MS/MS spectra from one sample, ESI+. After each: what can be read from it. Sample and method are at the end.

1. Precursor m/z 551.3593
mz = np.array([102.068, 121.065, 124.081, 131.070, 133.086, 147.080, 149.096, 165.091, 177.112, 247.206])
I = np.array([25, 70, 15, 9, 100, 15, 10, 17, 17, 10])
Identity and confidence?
By mass alone: 149.096 C10H13O+, 133.086 C6H13O3+, 131.070 C6H11O3+, 121.065 C8H9O+. Observed at 5.8 min.

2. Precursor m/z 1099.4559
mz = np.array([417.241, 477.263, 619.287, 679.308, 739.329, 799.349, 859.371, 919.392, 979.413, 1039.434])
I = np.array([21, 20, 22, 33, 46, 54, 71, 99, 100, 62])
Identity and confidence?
No annotation. Observed at 5.0 min.

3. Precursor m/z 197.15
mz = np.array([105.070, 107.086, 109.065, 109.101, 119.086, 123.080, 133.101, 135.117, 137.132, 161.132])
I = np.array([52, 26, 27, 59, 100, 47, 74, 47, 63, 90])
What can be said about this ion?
No confident match or formula. Observed at 4.7 min.

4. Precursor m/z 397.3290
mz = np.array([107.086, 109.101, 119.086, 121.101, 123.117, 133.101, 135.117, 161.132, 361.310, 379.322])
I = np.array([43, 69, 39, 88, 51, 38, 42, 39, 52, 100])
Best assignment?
By mass alone: 161.132 C12H17+, 135.117 C10H15+, 133.101 C10H13+, 123.117 C9H15+, 119.086 C9H11+, 109.101 C8H13+, 107.086 C8H11+. Observed at 6.7 min.

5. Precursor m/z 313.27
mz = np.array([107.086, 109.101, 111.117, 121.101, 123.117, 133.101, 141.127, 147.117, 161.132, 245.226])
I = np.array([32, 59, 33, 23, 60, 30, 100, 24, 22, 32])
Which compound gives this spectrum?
By mass alone: 111.117 C8H15+, 109.101 C8H13+, 107.086 C8H11+. Observed at 6.8 min.

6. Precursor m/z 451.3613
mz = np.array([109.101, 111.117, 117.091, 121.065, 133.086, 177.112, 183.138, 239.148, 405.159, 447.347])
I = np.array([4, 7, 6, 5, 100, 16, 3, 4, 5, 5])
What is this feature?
By mass alone: 133.086 C6H13O3+, 121.065 C8H9O+, 117.091 C6H13O2+, 111.117 C8H15+. Observed at 5.8 min.

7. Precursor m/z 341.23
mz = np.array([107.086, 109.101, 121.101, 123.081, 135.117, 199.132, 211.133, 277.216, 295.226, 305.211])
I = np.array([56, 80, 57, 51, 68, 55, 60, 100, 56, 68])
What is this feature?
By mass alone: 135.117 C10H15+, 123.081 C8H11O+, 109.101 C8H13+, 107.086 C8H11+. Observed at 4.7 min.

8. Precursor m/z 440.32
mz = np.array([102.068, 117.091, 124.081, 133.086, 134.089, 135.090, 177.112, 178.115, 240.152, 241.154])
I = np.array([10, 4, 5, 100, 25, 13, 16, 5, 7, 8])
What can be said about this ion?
By mass alone: 133.086 C6H13O3+. Observed at 6.0 min.

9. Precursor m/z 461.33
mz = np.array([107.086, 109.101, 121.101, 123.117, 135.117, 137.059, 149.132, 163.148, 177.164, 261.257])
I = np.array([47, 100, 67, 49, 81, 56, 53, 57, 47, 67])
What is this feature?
By mass alone: 163.148 C12H19+, 149.132 C11H17+, 135.117 C10H15+, 123.117 C9H15+, 109.101 C8H13+, 107.086 C8H11+. Observed at 6.8 min.

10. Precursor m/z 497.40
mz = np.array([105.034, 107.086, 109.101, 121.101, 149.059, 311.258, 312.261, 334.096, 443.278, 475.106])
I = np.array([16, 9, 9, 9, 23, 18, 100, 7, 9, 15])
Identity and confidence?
By mass alone: 109.101 C8H13+, 107.086 C8H11+. Observed at 4.9 min.

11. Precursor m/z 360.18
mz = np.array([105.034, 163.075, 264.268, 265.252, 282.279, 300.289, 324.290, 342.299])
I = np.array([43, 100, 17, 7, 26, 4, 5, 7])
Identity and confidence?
No annotation. Observed at 5.4 min.

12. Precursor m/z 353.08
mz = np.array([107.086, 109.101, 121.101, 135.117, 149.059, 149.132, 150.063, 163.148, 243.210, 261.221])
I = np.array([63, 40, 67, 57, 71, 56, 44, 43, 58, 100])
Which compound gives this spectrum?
By mass alone: 149.132 C11H17+, 135.117 C10H15+, 109.101 C8H13+, 107.086 C8H11+. Observed at 4.9 min.

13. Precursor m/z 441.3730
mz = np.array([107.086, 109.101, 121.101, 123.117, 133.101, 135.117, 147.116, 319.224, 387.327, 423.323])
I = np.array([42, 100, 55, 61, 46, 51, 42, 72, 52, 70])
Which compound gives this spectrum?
By mass alone: 147.116 C11H15+, 135.117 C10H15+, 133.101 C10H13+, 123.117 C9H15+, 109.101 C8H13+, 107.086 C8H11+. Observed at 6.4 min.

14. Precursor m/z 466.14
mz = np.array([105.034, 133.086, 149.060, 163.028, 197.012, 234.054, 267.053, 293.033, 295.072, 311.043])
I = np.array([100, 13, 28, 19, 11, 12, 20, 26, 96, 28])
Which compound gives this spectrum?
By mass alone: 133.086 C6H13O3+. Observed at 5.5 min.

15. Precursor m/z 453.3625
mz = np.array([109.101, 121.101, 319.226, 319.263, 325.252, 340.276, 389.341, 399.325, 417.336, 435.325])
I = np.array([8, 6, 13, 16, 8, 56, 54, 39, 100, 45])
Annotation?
By mass alone: 109.101 C8H13+. Observed at 6.8 min.

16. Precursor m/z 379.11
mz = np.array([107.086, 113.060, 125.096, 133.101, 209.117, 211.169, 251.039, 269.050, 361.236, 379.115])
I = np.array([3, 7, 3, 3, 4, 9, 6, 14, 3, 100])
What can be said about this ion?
By mass alone: 133.101 C10H13+, 125.096 C8H13O+, 113.060 C6H9O2+, 107.086 C8H11+. Observed at 4.5 min.

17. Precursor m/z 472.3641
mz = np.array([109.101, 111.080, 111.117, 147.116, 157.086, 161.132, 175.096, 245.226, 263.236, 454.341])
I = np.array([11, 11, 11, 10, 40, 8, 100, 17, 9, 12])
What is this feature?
By mass alone: 161.132 C12H17+, 157.086 C8H13O3+, 147.116 C11H15+, 111.117 C8H15+, 111.080 C7H11O+, 109.101 C8H13+. Observed at 6.4 min.

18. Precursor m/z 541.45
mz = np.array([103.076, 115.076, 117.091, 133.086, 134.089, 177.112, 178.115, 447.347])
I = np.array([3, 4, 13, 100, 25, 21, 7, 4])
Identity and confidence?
Tentative composition C28H62NO8+. The selected precursor is its M+1 isotope peak. Observed at 6.4 min.

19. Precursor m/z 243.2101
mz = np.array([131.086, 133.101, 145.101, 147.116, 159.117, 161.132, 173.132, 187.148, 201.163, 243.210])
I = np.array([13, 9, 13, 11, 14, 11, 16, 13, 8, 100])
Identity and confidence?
By mass alone: 173.132 C13H17+, 161.132 C12H17+, 159.117 C12H15+, 147.116 C11H15+, 145.101 C11H13+, 133.101 C10H13+, 131.086 C10H11+. Observed at 5.9 min.

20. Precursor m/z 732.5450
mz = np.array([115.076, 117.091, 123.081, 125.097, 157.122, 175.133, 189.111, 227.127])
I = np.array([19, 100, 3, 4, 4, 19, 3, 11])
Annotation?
By mass alone: 117.091 C6H13O2+, 115.076 C6H11O2+. Observed at 5.0 min.

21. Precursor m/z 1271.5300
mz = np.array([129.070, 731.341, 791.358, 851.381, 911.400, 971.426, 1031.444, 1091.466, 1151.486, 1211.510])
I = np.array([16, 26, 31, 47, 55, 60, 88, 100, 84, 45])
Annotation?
By mass alone: 129.070 C10H9+. Observed at 5.3 min.

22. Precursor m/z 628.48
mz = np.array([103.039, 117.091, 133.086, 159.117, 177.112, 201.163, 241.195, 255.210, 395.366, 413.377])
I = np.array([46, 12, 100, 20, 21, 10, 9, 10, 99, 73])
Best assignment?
By mass alone: 159.117 C12H15+, 133.086 C6H13O3+, 117.091 C6H13O2+, 103.039 C4H7O3+. Observed at 6.2 min.

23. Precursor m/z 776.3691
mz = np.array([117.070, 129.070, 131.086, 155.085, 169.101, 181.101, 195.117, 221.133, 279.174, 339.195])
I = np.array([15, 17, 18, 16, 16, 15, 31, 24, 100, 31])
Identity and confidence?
By mass alone: 169.101 C13H13+, 155.085 C12H11+, 131.086 C10H11+, 129.070 C10H9+, 117.070 C9H9+. Observed at 4.6 min.

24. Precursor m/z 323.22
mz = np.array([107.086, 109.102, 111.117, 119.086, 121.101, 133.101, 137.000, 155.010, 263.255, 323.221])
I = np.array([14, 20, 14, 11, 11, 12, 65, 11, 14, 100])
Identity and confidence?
By mass alone: 133.101 C10H13+, 119.086 C9H11+, 111.117 C8H15+, 107.086 C8H11+. Observed at 5.4 min.

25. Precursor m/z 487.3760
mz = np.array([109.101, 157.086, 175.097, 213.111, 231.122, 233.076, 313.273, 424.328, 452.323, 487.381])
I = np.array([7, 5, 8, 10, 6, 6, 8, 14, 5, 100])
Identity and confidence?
By mass alone: 157.086 C8H13O3+, 109.101 C8H13+. Observed at 7.0 min.

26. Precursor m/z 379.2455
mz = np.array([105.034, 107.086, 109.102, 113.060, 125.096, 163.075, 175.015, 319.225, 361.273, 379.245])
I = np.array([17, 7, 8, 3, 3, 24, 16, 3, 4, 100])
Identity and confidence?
By mass alone: 125.096 C8H13O+, 113.060 C6H9O2+, 109.102 C8H13+, 107.086 C8H11+. Observed at 5.3 min.

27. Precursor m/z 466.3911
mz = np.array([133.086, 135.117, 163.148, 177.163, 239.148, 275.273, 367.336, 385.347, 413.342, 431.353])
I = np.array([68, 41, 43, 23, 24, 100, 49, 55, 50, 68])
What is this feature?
By mass alone: 163.148 C12H19+, 135.117 C10H15+, 133.086 C6H13O3+. Observed at 6.7 min.

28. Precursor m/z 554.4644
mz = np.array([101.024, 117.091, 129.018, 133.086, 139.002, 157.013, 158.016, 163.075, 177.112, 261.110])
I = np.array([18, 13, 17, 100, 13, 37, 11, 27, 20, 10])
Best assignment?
By mass alone: 157.013 C6H5O5+, 133.086 C6H13O3+, 129.018 C5H5O4+, 117.091 C6H13O2+, 101.024 C4H5O3+. Observed at 6.9 min.

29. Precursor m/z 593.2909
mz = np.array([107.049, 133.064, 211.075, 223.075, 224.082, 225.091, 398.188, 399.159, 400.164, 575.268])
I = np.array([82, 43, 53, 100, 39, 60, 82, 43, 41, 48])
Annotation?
By mass alone: 107.049 C7H7O+. Observed at 4.6 min.

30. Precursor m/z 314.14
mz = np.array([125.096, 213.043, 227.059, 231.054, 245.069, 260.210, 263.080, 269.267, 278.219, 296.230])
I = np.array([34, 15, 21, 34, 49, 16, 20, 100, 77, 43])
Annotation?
By mass alone: 125.096 C8H13O+. Observed at 4.7 min.

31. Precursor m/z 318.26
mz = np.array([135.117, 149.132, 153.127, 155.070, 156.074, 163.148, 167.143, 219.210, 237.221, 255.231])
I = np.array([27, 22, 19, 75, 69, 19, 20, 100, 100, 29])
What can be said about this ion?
Not annotated. Observed at 5.4 min.

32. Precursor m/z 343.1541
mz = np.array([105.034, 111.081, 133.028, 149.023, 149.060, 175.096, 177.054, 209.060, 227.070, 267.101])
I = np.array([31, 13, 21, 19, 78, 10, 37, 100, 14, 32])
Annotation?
By mass alone: 111.081 C7H11O+. Observed at 4.5 min.

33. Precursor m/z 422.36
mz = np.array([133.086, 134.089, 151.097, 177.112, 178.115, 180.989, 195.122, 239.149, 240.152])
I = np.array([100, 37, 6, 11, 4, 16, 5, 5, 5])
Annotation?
By mass alone: 151.097 C6H15O4+, 133.086 C6H13O3+. Observed at 6.1 min.

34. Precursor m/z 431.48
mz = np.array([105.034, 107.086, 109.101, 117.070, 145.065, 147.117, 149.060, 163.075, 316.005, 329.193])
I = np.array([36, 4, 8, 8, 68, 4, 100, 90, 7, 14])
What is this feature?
By mass alone: 117.070 C9H9+, 109.101 C8H13+. Observed at 4.9 min.

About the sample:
Listed for the study as a whole: Homo sapiens, Felis catus
MS platform: qExactive
Run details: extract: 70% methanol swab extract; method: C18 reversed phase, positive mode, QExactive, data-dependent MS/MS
Project: Fermentation Festival Samples GNPS
Keywords: Fermentation
